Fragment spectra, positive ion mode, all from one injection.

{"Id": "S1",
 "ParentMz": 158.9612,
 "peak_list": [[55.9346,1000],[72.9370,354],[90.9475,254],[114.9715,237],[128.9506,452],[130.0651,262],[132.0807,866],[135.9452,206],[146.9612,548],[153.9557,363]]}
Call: Likely inorganic or metal-containing ion. Observed at 149 s.

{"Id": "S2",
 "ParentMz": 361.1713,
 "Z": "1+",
 "peak_list": [[70.0651,158,"C4H8N+"],[72.0807,308,"C4H10N+"],[84.0806,164,"C5H10N+"],[86.0963,1000,"C5H12N+"],[87.0551,295,"C3H7N2O+"],[88.0392,361,"C3H6NO2+"],[143.0450,140,"C5H7N2O3+"],[202.0827,171,"C7H12N3O4+"],[230.0767,491,"C8H12N3O5+"],[298.1389,164,"C13H20N3O5+"]]}
Call: Likely formula C14H24N4O7 ([M+H]+, ion C14H25N4O7+). Likely class: Polypeptides. Observed at 153 s.
Structure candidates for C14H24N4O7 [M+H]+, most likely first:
Asn-Asp-Ile, CCC(C)C(NC(=O)C(CC(=O)O)NC(=O)C(N)CC(N)=O)C(=O)O (0.30)
Asn-Asp-Leu, CC(C)CC(NC(=O)C(CC(=O)O)NC(=O)C(N)CC(N)=O)C(=O)O (0.03)
something else (0.67)

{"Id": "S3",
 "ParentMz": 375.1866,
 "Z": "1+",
 "peak_list": [[72.0807,325,"C4H10N+"],[84.0443,675,"C4H6NO+"],[84.0807,210,"C5H10N+"],[86.0963,1000,"C5H12N+"],[87.0552,204,"C3H7N2O+"],[102.0549,276,"C4H8NO2+"],[132.1018,269,"C6H14NO2+"],[216.0978,190,"C8H14N3O4+"],[226.0816,214,"C9H12N3O4+"],[244.0925,438,"C9H14N3O5+"]]}
Call: [M+H]+ of C15H26N4O7; a weak lead is Asn-Glu-Ile, CCC(C)C(NC(=O)C(CCC(=O)O)NC(=O)C(N)CC(N)=O)C(=O)O or something close to it. Likely class: Polypeptides. Observed at 163 s.
Structure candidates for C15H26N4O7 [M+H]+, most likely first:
Asn-Glu-Ile, CCC(C)C(NC(=O)C(CCC(=O)O)NC(=O)C(N)CC(N)=O)C(=O)O (0.34)
Asn-Glu-Leu, CC(C)CC(NC(=O)C(CCC(=O)O)NC(=O)C(N)CC(N)=O)C(=O)O (0.03)
something else (0.63)

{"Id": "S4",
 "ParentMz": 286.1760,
 "peak_list": [[70.0651,1000,"C4H8N+"],[72.0807,114,"C4H10N+"],[84.0808,41,"C5H10N+"],[86.0963,47,"C5H12N+"],[116.0705,73,"C5H10NO2+"],[141.1020,119,"C7H13N2O+"],[169.0970,200,"C8H13N2O2+"],[173.0921,56,"C7H13N2O3+"],[189.1236,29],[286.1756,118,"precursor"]]}
Call: [M+H]+ of C13H23N3O4; a weak lead is Ala-Pro-Val, CC(N)C(=O)N1CCCC1C(=O)NC(C(=O)O)C(C)C or something close to it. Observed at 163 s.
Structure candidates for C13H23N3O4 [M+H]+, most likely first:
Ala-Pro-Val, CC(N)C(=O)N1CCCC1C(=O)NC(C(=O)O)C(C)C (0.62)
something else (0.38)

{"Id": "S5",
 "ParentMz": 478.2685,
 "peak_list": [[84.0807,480,"C5H10N+"],[86.0963,1000,"C5H12N+"],[104.0528,368,"C4H10NS+"],[129.1021,245,"C6H13N2O+"],[147.1126,252,"C6H15N2O2+"],[157.1335,203,"C8H17N2O+"],[173.1283,645,"C8H17N2O2+"],[185.1279,241,"C9H17N2O2+"],[278.1541,251],[478.2690,885,"precursor"]]}
Call: Likely formula C20H39N5O6S ([M+H]+, ion C20H40N5O6S+). Observed at 160 s.

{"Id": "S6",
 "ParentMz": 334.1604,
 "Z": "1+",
 "peak_list": [[60.0445,625,"C2H6NO+"],[86.0963,1000,"C5H12N+"],[115.0500,453,"C4H7N2O2+"],[132.0807,333,"C9H10N+"],[132.1019,521,"C6H14NO2+"],[157.0607,661,"C6H9N2O3+"],[159.0917,584,"C10H11N2+"],[175.0711,451,"C6H11N2O4+"],[203.0661,802,"C7H11N2O5+"],[317.1126,376]]}
Call: [M+H]+ of C13H23N3O7; a weak lead is Ser-Asp-Ile, CCC(C)C(NC(=O)C(CC(=O)O)NC(=O)C(N)CO)C(=O)O or something close to it. Observed at 162 s.
Structure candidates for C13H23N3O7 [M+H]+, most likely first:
Ser-Asp-Ile, CCC(C)C(NC(=O)C(CC(=O)O)NC(=O)C(N)CO)C(=O)O (0.28)
Ser-Asp-Leu, CC(C)CC(NC(=O)C(CC(=O)O)NC(=O)C(N)CO)C(=O)O (0.07)
something else (0.65)

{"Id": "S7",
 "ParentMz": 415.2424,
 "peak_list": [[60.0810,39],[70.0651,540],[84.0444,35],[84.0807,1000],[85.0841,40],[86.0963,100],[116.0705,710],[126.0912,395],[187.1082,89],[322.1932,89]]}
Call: Small ions: 126.0912 C7H12NO+, 116.0705 C5H10NO2+, 86.0963 C5H12N+, 84.0807 C5H10N+, 70.0651 C4H8N+. Commonly read as 84.0807 (lysine or pipecolate immonium), 70.0651 (proline immonium), though other structures fit. Tentative formulas, best first: C20H35N2O7+ (score 0.12, explains 87%). Observed at 151 s.

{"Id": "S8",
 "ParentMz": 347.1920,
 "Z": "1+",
 "peak_list": [[60.0445,335,"C2H6NO+"],[72.0807,78,"C4H10N+"],[74.0599,92,"C3H8NO+"],[84.0442,87,"C4H6NO+"],[86.0963,1000,"C5H12N+"],[105.0658,238,"C3H9N2O2+"],[143.1178,52,"C7H15N2O+"],[216.0975,240,"C8H14N3O4+"],[240.1336,58,"C11H18N3O3+"],[329.1802,78]]}
Call: [M+H]+ of C14H26N4O6; a weak lead is Ser-Gln-Ile, CCC(C)C(NC(=O)C(CCC(N)=O)NC(=O)C(N)CO)C(=O)O or something close to it. Observed at 159 s.
Structure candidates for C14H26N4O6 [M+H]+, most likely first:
Ser-Gln-Ile, CCC(C)C(NC(=O)C(CCC(N)=O)NC(=O)C(N)CO)C(=O)O (0.13)
Ser-Gln-Leu, CC(C)CC(NC(=O)C(CCC(N)=O)NC(=O)C(N)CO)C(=O)O (0.10)
something else (0.77)

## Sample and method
Organism or sample type: Mus musculus
Mass spectrometer: Q Exactive
Study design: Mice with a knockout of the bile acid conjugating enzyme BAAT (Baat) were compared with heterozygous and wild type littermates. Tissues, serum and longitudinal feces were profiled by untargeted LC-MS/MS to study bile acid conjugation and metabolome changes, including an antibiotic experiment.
Run details: extract: 70% methanol; genotype: wild type; material: duodenum
Project: BAAT knockout mouse metabolome
Accession: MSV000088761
